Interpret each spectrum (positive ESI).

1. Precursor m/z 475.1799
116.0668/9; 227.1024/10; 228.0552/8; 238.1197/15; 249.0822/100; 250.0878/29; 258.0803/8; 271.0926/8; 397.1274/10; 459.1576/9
Unknown. RT 1.7 min.

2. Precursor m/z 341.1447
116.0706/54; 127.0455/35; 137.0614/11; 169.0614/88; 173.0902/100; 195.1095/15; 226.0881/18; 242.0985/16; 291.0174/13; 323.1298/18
By mass alone: 116.0706 C5H10NO2+. RT 1.8 min.

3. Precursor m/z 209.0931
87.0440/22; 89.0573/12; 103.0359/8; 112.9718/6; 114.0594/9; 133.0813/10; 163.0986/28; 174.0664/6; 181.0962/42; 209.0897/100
Ion formula probably C10H13N2O3+. The call may need more than this one scan. RT 1.8 min.

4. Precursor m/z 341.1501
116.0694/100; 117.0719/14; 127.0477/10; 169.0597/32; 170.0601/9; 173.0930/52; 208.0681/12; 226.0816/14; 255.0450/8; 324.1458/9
Ion formula probably C19H21N2O4+. Confidence 0.57. RT 1.8 min.
Annotated peaks: 116.0694 C5H10NO2+ | 169.0597 C7H9N2O3+
Chance of each structure for C19H20N2O4 [M+H]+: O=C(Cc1cccc2ccccc12)NCC(=O)N1CCCC1C(=O)O: 0.14 | other: 0.86

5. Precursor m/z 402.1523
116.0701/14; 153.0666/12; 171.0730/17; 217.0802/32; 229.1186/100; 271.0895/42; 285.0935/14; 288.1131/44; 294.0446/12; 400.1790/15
By mass alone: 116.0701 C5H10NO2+. RT 1.9 min.

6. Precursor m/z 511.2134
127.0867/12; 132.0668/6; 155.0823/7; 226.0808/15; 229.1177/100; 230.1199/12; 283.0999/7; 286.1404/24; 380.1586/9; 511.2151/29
By mass alone: 127.0867 C6H11N2O+. Ranked ion formulas (unconfirmed): C27H29F2N4O4+, score 0.08. RT 1.9 min.

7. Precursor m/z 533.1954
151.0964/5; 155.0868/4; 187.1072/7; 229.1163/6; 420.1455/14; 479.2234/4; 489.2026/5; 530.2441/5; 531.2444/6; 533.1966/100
Neutral losses: CO2 to 489.2026. RT 1.9 min.

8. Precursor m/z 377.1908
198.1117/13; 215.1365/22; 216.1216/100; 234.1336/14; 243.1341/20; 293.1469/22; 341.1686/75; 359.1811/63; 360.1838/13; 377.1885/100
Ion formula probably C16H29N2O8+. The call may need more than this one scan. Confidence 0.62. RT 1.9 min.
Annotated peaks: 198.1117 C10H16NO3+ | 215.1365 C10H19N2O3+ | 216.1216 C10H18NO4+ | 234.1336 C10H20NO5+ | 243.1341 C11H19N2O4+ | 293.1469 C15H21N2O4+ loss of CH8O4 | 341.1686 C16H25N2O6+ loss of 2 H2O | 359.1811 C16H27N2O7+ loss of H2O | 377.1885 precursor

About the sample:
Species: Homo sapiens
Mass spectrometer: maXis impact HD
Run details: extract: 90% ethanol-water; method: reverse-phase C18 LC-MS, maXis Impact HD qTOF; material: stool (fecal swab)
Project: American Gut Phase 1 - Metabolomics
Keywords: human, stool, fecal, metabolome
Accession: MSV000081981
